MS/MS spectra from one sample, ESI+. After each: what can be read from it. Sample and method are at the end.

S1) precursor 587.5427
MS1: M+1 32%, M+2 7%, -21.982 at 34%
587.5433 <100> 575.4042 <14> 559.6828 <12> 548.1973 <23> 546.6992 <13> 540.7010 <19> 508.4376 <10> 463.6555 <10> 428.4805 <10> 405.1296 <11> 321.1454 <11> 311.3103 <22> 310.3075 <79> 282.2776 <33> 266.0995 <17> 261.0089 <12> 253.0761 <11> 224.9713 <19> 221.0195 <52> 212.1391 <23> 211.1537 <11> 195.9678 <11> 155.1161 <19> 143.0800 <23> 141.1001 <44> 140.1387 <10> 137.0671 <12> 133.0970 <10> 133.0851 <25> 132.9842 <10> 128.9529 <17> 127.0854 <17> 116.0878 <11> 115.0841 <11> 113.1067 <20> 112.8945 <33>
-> Ion formula C36H72N2NaO2+; adduct and structure open. Another ion of the same compound would help confirm this. Eluted at 10 s. Collision energy 45.

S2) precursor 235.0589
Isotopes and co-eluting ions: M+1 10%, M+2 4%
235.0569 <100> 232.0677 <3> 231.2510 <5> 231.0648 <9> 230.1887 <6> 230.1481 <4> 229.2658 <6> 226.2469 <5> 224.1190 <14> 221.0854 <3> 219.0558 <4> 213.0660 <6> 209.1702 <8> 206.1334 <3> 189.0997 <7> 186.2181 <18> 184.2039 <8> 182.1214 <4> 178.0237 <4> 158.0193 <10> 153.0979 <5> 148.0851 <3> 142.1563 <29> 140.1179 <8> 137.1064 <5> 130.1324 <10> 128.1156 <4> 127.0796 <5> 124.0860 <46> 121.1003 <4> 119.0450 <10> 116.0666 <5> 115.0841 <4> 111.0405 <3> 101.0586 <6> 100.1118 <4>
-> Formula: undetermined. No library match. Eluted at 8 s. Collision energy 16.

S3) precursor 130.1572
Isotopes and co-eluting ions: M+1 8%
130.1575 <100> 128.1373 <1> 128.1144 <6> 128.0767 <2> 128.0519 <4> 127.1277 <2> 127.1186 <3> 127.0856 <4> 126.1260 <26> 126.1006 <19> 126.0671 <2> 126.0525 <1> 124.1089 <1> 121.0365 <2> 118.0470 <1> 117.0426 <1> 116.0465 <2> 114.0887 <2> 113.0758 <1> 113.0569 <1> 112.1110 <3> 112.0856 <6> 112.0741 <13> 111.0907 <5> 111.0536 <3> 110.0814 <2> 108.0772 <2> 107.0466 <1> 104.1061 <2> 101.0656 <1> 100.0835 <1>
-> Formula: undetermined. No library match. Eluted at 18 s. Collision energy 8.

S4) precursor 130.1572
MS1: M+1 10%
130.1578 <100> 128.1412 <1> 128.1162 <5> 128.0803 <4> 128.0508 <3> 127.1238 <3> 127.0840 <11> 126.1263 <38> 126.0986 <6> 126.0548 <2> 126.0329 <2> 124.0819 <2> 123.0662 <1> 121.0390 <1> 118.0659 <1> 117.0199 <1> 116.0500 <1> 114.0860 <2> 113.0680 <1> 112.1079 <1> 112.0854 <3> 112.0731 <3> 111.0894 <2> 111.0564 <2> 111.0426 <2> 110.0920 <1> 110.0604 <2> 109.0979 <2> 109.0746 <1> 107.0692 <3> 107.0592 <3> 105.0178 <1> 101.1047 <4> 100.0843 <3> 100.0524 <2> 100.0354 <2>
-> Formula: undetermined. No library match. Eluted at 6 s. Collision energy 8.

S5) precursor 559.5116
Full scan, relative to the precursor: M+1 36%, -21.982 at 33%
559.5099 <68>[C34H68N2NaO2+ (precursor)] 556.3328 <7> 468.1652 <7> 386.1417 <7> 311.3095 <16> 311.2894 <8> 310.3091 <88>[C20H40NO+] 309.3225 <15>[C20H41N2+] 309.1432 <14> 283.2782 <23> 282.2759 <100>[C18H36NO+] 281.2946 <12> 281.1472 <7> 266.1026 <13> 256.0298 <7> 253.9291 <7> 238.1076 <17> 236.9901 <10> 221.0189 <54> 202.0836 <13> 198.1574 <9> 196.8629 <13> 196.1424 <8> 195.9679 <14> 143.0787 <9>[C4H12N2NaO2+] 141.1004 <18>[C7H13N2O+] 138.9042 <9> 133.0967 <8> 133.0834 <11> 129.0999 <11> 127.0834 <22>[C4H12N2NaO+] 123.1143 <8> 120.0762 <8> 115.0841 <7> 113.1067 <25>[C6H13N2+] 112.8948 <12>
-> Ion C34H68N2NaO2+, likely [M+Na]+ of C34H68N2O2; structure open. Another ion of the same compound would help confirm this. (p = 0.90). Eluted at 5 s. Collision energy 42.3.

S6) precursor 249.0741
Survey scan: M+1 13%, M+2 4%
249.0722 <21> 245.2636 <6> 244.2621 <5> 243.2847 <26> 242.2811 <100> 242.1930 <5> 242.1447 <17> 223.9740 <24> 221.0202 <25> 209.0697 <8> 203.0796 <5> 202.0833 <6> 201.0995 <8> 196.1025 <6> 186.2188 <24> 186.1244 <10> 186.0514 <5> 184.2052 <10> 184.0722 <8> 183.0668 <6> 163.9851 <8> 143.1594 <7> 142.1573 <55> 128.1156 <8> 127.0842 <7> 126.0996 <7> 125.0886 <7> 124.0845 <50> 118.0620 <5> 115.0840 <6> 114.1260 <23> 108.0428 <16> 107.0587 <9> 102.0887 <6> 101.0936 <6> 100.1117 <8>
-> By mass alone: 107.0587 C6H7N2+, 100.1117 C6H14N+. Formula: undetermined. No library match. Eluted at 4 s. Collision energy 17.

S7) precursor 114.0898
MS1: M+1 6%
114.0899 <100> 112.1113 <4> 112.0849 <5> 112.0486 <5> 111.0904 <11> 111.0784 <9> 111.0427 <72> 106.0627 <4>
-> Tentative composition C6H12NO+. Possibly formed in the source. Eluted at 18 s. Collision energy 7.

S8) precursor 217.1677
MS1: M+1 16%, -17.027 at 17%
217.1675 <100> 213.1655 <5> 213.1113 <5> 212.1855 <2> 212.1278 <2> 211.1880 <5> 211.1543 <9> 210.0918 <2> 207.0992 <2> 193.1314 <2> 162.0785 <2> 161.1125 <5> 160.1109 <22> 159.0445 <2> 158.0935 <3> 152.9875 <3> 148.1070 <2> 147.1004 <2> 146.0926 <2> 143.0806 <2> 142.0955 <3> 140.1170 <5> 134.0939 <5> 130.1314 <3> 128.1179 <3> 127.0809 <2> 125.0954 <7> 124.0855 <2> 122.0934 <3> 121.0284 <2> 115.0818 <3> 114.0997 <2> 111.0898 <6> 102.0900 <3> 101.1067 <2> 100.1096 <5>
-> Mass differences fit C3H9N to 158.0935. By mass alone: 160.1109 C11H14N+, 111.0898 C6H11N2+, 101.1067 C5H13N2+. Formula: undetermined. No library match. Eluted at 5 s. Collision energy 15.

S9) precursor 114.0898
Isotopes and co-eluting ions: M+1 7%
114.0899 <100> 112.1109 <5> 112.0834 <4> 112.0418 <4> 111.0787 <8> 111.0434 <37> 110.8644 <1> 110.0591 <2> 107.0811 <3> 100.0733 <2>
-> Tentative composition C6H12NO+. Possibly formed in the source. Eluted at 9 s. Collision energy 7.

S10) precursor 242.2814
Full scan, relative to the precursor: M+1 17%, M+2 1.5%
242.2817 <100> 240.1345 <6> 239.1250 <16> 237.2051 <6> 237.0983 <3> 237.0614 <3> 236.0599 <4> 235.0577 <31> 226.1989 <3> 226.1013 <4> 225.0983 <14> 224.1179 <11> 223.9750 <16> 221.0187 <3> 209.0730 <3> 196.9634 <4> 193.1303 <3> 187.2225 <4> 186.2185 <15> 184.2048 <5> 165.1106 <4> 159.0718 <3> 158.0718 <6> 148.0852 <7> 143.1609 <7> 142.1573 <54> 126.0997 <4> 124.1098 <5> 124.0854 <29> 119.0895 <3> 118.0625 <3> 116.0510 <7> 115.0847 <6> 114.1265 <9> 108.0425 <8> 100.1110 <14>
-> Tentative composition C16H36N+. Eluted at 9 s. Collision energy 17.

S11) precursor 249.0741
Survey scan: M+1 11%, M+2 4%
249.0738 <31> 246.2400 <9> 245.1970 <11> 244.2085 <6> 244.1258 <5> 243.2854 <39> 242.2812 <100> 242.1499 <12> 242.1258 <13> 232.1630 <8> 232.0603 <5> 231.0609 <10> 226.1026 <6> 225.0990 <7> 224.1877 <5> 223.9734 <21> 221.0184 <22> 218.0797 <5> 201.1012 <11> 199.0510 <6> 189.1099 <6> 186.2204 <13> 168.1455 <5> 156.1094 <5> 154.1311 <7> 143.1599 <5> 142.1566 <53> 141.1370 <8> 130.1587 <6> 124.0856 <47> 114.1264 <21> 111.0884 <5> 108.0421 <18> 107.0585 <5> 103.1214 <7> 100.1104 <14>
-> By mass alone: 124.0856 C6H10N3+, 100.1104 C6H14N+. Formula: undetermined. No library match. Eluted at 17 s. Collision energy 17.

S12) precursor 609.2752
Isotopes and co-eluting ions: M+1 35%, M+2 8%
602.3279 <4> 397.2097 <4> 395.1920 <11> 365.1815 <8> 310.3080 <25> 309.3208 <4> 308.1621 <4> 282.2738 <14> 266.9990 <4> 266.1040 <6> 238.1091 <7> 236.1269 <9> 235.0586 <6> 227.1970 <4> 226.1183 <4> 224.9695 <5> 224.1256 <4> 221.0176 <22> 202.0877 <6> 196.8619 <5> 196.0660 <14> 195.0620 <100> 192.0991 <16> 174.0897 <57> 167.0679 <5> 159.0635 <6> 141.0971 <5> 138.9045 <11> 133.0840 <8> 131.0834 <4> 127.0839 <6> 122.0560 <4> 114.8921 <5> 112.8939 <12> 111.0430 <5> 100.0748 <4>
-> Ion formula C33H41N2O9+; adduct and structure open. Eluted at 13 s. Collision energy 46.

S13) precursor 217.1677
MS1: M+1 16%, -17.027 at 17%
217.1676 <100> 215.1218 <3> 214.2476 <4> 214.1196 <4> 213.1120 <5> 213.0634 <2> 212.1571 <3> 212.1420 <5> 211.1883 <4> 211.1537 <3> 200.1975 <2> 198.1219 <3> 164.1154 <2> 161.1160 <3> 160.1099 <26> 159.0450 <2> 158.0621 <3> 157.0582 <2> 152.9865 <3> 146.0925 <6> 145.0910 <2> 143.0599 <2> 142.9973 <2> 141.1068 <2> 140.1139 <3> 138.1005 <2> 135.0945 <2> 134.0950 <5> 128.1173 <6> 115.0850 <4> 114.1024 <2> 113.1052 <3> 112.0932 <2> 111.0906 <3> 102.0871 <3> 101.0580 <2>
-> By mass alone: 160.1099 C11H14N+, 134.0950 C9H12N+, 111.0906 C6H11N2+. Tentative formulas, best first: C14H21N2+ (21% of fragment height). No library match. Eluted at 10 s. Collision energy 15.

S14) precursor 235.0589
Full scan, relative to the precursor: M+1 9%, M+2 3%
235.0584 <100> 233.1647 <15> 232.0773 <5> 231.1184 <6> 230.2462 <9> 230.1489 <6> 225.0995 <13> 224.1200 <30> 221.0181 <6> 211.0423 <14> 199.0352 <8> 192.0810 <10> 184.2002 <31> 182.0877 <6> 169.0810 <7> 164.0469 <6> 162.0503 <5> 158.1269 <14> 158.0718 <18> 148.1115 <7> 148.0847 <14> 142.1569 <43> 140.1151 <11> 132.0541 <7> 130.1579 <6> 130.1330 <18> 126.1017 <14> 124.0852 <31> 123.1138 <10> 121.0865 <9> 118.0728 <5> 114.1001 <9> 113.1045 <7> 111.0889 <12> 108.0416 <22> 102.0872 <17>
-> By mass alone: 132.0541 C7H6N3+, 124.0852 C6H10N3+. Formula: undetermined. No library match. Eluted at 17 s. Collision energy 16.

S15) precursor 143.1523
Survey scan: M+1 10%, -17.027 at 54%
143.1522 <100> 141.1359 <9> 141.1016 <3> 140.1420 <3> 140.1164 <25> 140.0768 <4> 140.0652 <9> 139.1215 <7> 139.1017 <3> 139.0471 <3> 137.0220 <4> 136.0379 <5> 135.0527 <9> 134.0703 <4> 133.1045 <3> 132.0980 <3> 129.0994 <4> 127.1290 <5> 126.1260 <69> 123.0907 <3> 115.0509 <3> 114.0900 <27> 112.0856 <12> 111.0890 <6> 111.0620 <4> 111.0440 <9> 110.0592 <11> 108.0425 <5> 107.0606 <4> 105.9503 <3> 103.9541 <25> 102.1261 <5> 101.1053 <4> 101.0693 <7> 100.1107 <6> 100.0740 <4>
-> Mass differences fit NH3 to 126.1260. By mass alone: 126.1260 C8H16N+, 102.1261 C6H16N+, 100.1107 C6H14N+. Formula: undetermined. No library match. Eluted at 14 s. Collision energy 9.

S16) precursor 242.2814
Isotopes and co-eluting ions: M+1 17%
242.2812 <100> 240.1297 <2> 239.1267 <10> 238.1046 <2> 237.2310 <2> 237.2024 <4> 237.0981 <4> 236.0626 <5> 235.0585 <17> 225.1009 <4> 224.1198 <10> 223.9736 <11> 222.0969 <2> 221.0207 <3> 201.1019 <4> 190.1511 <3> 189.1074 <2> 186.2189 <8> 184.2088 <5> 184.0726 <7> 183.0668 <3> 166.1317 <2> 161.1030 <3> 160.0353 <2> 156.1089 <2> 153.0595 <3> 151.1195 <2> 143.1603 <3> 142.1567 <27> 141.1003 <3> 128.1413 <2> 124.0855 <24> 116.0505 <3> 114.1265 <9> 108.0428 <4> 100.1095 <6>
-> Mass differences fit C4H8 to 186.2189. By mass alone: 114.1265 C7H16N+. Formula: undetermined. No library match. Eluted at 5 s. Collision energy 17.

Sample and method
Organism: Homo sapiens
Instrument: Agilent 6550 QTOF
Run details: material: follicular fluid; method: HILIC positive mode; fertility status: Control; sample source: Follicular fluid
Study: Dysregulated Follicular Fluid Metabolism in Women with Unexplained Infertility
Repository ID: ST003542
